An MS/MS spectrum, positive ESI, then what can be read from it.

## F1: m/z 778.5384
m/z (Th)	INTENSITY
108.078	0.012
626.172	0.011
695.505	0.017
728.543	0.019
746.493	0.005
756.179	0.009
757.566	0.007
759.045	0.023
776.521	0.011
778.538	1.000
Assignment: Ion formula probably C42H78NNaO8P+. Retention 1038 s.

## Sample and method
Acquired on: 6545 Q-TOF LC/MS
Run type: blank
Dataset: Untargeted metabolomics of mice BALF (treatment of ARDS with EVs)
MassIVE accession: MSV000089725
